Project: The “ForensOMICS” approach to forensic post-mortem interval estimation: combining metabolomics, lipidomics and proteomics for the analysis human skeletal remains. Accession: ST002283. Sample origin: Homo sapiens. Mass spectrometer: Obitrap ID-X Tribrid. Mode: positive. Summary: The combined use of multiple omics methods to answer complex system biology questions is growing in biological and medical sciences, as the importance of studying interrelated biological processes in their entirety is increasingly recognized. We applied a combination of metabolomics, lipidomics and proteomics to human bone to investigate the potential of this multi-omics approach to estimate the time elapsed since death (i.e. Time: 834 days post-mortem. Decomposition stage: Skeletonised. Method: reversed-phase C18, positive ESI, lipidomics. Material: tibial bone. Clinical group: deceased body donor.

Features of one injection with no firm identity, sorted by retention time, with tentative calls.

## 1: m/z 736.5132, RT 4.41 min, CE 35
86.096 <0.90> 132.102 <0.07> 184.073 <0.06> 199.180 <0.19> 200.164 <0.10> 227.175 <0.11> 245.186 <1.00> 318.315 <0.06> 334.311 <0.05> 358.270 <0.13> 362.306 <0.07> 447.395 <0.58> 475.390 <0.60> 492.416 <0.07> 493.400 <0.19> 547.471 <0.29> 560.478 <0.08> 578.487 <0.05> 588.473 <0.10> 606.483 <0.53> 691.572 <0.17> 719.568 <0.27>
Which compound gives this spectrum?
Small ions: 132.102 C6H14NO2+, 86.096 C5H12N+. Formula: undetermined. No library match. The spectrum may be mixed.

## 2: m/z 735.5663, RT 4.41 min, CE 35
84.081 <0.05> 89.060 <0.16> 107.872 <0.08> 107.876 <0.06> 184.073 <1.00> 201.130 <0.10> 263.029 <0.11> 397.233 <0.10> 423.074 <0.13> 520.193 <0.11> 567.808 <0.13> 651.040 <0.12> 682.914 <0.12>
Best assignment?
Small ions: 89.060 C4H9O2+, 84.081 C5H10N+. Formula: undetermined. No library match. The spectrum may be mixed.

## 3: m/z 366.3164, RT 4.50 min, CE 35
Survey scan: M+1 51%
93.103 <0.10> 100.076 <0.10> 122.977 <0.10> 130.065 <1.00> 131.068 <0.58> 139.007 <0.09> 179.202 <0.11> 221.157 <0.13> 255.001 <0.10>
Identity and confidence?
Small ions: 130.065 C9H8N+, 100.076 C5H10NO+. Formula: undetermined. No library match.
